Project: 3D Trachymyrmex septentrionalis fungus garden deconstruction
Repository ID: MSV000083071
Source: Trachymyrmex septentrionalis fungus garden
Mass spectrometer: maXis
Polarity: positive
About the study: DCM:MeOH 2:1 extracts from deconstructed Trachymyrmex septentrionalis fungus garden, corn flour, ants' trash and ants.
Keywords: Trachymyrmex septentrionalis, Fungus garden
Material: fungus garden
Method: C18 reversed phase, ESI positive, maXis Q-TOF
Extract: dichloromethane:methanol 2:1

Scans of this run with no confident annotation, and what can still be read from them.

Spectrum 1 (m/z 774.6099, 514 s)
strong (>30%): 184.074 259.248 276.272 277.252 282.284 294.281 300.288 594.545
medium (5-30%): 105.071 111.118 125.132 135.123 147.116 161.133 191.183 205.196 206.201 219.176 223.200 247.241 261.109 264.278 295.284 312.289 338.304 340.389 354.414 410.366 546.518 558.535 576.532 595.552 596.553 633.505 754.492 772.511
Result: Small ions: 161.133 C12H17+, 125.132 C9H17+, 105.071 C8H9+. No confident formula. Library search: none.

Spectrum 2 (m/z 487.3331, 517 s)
strong (>30%): 263.085 [C14H16O3P+] 319.148 [C18H24O3P+] 375.211 [C22H32O3P+]
medium (5-30%): 103.055 [C8H7+] 107.079 147.117 [C11H15+] 164.159 165.160 176.086 177.179 185.123 189.138 190.132 217.083 235.128 245.155 249.050 256.150 257.268 264.091 279.214 [C21H27+] 320.148 330.359 376.211 398.037 411.359 431.261 442.392 443.338 468.449 471.163 485.358 485.404 487.327
weak (<5%): 265.081 311.290
Result: Ion C30H48O3P+, likely [M+H]+ of C30H47O3P; structure open. Likely class: Benzene and substituted derivatives. Confidence 0.79.
Possible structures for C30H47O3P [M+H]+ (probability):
- bis(2,4-ditert-butylphenyl) ethyl phosphite, CCOP(Oc1ccc(C(C)(C)C)cc1C(C)(C)C)Oc1ccc(C(C)(C)C)cc1C(C)(C)C: 0.15
- none of these: 0.85

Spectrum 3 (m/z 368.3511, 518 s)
strong (>30%): 280.299 [C19H38N+] 282.316 [C19H40N+] 312.327 [C20H42NO+] 368.352 [C23H46NO2+ precursor]
medium (5-30%): 109.105 116.067 144.105 268.294 283.321 296.335 297.338 298.311 [C19H40NO+] 299.310 308.332 [C21H42N+] 338.338 366.407
weak (<5%): 97.106 121.106 145.115 147.113 172.177 176.094 214.108 254.262 269.300 281.299 281.327 294.275 307.314 309.337 322.347 [C22H44N+] 324.337 339.348 348.291 352.387 366.349
Result: Ion formula probably C23H46NO2+. A better scan would help confirm this. Confidence 0.84.

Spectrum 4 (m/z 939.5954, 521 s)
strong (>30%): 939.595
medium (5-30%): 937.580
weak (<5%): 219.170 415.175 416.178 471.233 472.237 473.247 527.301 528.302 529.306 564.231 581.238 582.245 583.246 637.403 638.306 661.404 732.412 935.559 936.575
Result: Ion formula probably C56H84NaO10+. This ion alone may not settle the call.

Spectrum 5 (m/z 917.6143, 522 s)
strong (>30%): 259.170 [C17H23O2+] 415.175 [C23H27O7+]
medium (5-30%): 260.173 416.178 471.240 [C27H35O7+] 472.244 527.300 [C31H43O7+] 528.302 563.229 [C32H35O9+] 581.235
weak (<5%): 203.104 219.168 267.120 619.298 620.294 637.307 675.355 [C40H51O9+] 731.411
Result: [M+H]+ of C56H84O10, probably CC(C)(C)c1cc(CCC(=O)OCC(CO)(COC(=O)CCc2cc(C(C)(C)C)c(O)c(C(C)(C)C)c2)COC(=O)CCc2cc(C(C)(C)C)c(O)c(C(C)(C)C)c2)cc(C(C)(C)C)c1O. Confidence 0.73.
Possible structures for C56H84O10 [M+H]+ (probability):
- CC(C)(C)c1cc(CCC(=O)OCC(CO)(COC(=O)CCc2cc(C(C)(C)C)c(O)c(C(C)(C)C)c2)COC(=O)CCc2cc(C(C)(C)C)c(O)c(C(C)(C)C)c2)cc(C(C)(C)C)c1O: 0.73
- none of these: 0.27

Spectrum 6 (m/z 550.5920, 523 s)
strong (>30%): 550.593 [C37H76NO+ precursor]
medium (5-30%): 267.269 [C18H35O+] 284.326 296.331 [C20H42N+]
weak (<5%): 95.086 [C7H11+] 139.111 194.077 205.129 207.207 268.274 270.315 [C18H40N+] 282.282 [C18H36NO+] 282.312 285.337 298.310 [C19H40NO+] 298.349 [C20H44N+] 299.314 299.358 300.324 308.312 326.361 338.373 352.359 [C23H46NO+] 356.402 391.208 492.304 494.007 496.367 497.473 511.284 534.590 535.608 547.404 547.497 548.473 548.609
Result: Ion formula probably C37H76NO+. A better scan would help confirm this. Confidence 0.82.

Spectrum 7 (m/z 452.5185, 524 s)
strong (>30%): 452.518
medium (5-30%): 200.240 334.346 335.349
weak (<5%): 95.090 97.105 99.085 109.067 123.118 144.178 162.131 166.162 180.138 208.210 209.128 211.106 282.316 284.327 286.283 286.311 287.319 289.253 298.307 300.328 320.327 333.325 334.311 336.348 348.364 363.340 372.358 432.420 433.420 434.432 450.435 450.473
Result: Ion formula probably C31H66N+.

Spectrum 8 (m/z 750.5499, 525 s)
strong (>30%): 750.549 [C41H77NNaO9+ precursor]
weak (<5%): 496.330 [C27H46NO7+] 570.482
Result: Likely the lipid HexCer 35:2;O3 (C41H77NO9, [M+Na]+). A better scan would help confirm this. Confidence 0.76.
